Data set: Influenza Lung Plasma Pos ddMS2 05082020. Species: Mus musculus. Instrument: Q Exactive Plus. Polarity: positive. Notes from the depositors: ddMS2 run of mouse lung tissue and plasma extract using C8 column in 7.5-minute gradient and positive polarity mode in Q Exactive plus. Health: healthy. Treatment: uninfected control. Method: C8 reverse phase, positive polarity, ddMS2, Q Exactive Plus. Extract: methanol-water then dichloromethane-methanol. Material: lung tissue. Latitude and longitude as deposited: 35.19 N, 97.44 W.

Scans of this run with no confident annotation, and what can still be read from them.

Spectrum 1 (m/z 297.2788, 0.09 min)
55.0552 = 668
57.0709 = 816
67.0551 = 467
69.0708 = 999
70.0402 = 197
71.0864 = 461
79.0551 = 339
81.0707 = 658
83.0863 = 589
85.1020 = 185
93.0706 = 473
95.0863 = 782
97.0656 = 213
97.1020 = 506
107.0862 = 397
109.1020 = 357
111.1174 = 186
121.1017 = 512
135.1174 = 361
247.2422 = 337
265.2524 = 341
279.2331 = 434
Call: A weak lead: FA 18:1 methyl ester, C19H36O2, [M+H]+.
Annotated peaks: m/z 55.0552 C4H7+ | m/z 57.0709 C4H9+ | m/z 67.0551 C5H7+ | m/z 69.0708 C5H9+ | m/z 71.0864 C5H11+ | m/z 79.0551 C6H7+ | m/z 81.0707 C6H9+ | m/z 83.0863 C6H11+ | m/z 85.1020 C6H13+ | m/z 93.0706 C7H9+ | m/z 95.0863 C7H11+ | m/z 97.0656 C6H9O+ | m/z 97.1020 C7H13+ | m/z 107.0862 C8H11+ | m/z 109.1020 C8H13+ | m/z 111.1174 C8H15+ | m/z 121.1017 C9H13+ | m/z 135.1174 C10H15+

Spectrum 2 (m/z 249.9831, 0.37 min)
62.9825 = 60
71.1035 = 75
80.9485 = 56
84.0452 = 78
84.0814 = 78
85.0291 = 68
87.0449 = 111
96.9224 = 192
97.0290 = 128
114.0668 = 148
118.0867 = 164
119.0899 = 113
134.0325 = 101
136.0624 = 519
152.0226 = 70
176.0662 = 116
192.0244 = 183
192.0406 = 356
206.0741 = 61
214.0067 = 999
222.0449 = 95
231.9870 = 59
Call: Losses from the precursor: HCl to 214.0067.

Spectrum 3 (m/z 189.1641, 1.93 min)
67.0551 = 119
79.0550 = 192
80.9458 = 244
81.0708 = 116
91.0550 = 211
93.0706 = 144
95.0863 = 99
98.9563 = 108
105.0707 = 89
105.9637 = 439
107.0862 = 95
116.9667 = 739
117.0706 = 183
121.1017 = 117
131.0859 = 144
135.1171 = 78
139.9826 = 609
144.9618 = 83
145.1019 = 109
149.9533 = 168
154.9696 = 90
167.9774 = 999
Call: Tentative composition C14H21+. This spectrum alone may not be enough to confirm it. Some main peaks are unassigned, so the spectrum may be mixed.

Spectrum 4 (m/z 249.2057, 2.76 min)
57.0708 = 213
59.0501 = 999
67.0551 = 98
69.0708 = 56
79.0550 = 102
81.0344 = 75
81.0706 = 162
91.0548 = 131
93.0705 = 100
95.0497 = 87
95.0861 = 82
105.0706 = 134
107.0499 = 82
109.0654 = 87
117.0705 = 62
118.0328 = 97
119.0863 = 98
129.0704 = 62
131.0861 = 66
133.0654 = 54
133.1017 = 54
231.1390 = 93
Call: C13H29O4+; most likely C13H28O4 as [M+H]+. No structure assigned.
Annotated peaks: m/z 57.0708 C4H9+ | m/z 59.0501 C3H7O+ | m/z 67.0551 C5H7+ | m/z 69.0708 C5H9+ | m/z 79.0550 C6H7+ | m/z 81.0344 C5H5O+ | m/z 81.0706 C6H9+ | m/z 91.0548 C7H7+ | m/z 93.0705 C7H9+ | m/z 95.0497 C6H7O+ | m/z 95.0861 C7H11+ | m/z 105.0706 C8H9+ | m/z 109.0654 C7H9O+ | m/z 119.0863 C9H11+ | m/z 133.1017 C10H13+

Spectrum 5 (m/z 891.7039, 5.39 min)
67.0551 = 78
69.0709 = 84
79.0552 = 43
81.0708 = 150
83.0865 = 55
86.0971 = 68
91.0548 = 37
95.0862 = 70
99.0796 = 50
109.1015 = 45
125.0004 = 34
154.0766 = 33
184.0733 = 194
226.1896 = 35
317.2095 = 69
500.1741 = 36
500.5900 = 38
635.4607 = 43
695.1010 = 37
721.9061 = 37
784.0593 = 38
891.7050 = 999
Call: By mass alone: 109.1015 C8H13+, 95.0862 C7H11+, 91.0548 C7H7+, 86.0971 C5H12N+, 83.0865 C6H11+, 81.0708 C6H9+, 79.0552 C6H7+, 69.0709 C5H9+, 67.0551 C5H7+. Commonly read as 91.0548 (benzyl or tropylium), though other structures fit.
